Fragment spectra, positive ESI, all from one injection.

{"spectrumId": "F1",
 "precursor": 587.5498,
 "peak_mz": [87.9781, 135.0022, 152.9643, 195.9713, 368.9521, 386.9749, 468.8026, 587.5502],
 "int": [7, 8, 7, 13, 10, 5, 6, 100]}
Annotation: Likely inorganic or metal-containing ion. (p = 0.80). It comes off at 780 s.

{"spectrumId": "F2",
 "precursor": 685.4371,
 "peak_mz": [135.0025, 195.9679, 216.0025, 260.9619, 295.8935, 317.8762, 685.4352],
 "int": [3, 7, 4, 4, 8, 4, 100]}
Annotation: The ion is C42H63NaO4P+. This ion alone may not settle the call. It comes off at 703 s.

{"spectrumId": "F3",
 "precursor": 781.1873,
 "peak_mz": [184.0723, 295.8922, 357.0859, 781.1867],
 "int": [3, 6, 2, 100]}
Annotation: Likely siloxane background ion. This scan alone may not settle the call. (p = 0.93). It comes off at 629 s.

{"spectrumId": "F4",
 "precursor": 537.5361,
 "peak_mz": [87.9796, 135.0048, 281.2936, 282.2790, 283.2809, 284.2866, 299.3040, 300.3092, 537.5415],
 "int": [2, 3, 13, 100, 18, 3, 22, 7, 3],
 "label": ["", "", "", "C18H36NO+", "", "", "", "", "C34H69N2O2+ (precursor)"]}
Annotation: Tentative composition C34H69N2O2+. This spectrum alone may not be enough to confirm it. (p = 0.76). It comes off at 715 s.
Possible structures for C34H68N2O2 [M+H]+ (probability): 0.48 N-[2-(hexadecanoylamino)ethyl]hexadecanamide, CCCCCCCCCCCCCCCC(=O)NCCNC(=O)CCCCCCCCCCCCCCC; 0.52 other

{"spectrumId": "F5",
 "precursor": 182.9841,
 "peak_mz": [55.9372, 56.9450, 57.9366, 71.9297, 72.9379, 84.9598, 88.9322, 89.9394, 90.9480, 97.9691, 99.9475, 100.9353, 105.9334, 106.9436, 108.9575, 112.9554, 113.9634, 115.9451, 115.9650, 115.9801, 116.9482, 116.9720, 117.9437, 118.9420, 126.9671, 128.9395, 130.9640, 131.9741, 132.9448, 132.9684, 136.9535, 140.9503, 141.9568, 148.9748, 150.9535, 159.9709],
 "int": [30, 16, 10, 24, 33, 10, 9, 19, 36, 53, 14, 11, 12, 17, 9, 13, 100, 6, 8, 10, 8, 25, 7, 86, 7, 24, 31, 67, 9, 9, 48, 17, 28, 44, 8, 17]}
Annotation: Likely inorganic or metal-containing ion. (p = 0.80). It comes off at 800 s.

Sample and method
Acquired on: maXis
Study design: Metabolite profiling of commercial and homemade yogurts, milk with yogurt culture, and organic milk from a food metabolomics class project. Samples differ by product type and brand, with a few runs of solvent blanks and standards.
This injection: run type: blank; method: C18 reverse phase, positive ESI, maXis Impact
Data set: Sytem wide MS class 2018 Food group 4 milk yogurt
Tags: yogurt, milk, food, GFOP
MassIVE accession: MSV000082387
